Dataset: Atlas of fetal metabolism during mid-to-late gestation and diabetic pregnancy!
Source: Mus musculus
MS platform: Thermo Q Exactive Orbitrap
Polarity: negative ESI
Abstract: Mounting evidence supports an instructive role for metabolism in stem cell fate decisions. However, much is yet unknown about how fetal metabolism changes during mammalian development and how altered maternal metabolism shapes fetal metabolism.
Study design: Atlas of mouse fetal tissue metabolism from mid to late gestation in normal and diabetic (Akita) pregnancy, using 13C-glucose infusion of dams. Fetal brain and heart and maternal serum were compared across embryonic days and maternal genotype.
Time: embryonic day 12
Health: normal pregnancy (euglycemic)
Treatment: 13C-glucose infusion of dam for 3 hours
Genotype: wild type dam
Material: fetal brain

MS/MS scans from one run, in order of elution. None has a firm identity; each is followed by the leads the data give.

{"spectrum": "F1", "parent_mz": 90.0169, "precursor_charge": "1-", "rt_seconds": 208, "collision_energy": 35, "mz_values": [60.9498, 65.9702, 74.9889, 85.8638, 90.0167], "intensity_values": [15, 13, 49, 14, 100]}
Likely inorganic or metal-containing ion.

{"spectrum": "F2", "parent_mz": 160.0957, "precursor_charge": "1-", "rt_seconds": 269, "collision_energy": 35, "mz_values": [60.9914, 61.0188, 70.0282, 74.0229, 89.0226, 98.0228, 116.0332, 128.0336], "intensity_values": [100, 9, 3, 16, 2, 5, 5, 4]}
Tentative composition C7H14NO3-. Much of the strong signal is not assigned to this ion. The spectrum may be mixed.

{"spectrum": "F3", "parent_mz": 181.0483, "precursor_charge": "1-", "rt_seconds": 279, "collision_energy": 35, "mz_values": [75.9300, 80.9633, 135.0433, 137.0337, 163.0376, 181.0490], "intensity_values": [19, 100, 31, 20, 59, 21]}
Mass differences fit H2O to 163.0376, CH2O2 to 135.0433. Formula: undetermined. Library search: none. The spectrum may be mixed.

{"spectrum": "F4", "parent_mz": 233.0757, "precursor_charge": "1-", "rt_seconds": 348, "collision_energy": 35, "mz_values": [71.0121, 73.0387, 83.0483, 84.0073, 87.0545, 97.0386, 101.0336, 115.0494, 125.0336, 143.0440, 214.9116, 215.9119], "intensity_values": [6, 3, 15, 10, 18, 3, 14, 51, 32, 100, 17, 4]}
Tentative composition C8H13N2O6-. This spectrum alone may not be enough to confirm it.

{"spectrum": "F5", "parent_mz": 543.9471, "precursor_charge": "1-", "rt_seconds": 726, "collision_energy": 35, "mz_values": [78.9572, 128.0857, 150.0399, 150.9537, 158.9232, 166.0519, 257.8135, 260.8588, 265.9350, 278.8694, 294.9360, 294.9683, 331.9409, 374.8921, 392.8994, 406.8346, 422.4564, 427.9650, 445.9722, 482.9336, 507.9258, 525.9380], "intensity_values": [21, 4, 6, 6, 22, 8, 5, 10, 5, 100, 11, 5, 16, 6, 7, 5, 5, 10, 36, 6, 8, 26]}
Likely inorganic or metal-containing ion.

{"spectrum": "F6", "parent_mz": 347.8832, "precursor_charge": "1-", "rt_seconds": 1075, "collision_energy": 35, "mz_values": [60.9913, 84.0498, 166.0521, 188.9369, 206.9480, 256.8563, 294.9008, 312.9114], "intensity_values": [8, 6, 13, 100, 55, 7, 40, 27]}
Likely inorganic or metal-containing ion.

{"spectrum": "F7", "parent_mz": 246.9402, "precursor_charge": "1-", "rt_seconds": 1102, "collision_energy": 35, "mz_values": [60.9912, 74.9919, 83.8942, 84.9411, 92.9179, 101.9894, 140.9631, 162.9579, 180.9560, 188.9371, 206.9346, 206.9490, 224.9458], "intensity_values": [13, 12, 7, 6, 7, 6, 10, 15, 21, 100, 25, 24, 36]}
Likely inorganic or metal-containing ion.

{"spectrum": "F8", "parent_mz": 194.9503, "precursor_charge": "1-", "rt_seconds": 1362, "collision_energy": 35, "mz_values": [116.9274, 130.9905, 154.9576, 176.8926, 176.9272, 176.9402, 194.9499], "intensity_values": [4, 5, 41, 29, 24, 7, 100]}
Likely inorganic or metal-containing ion. The spectrum may be mixed.
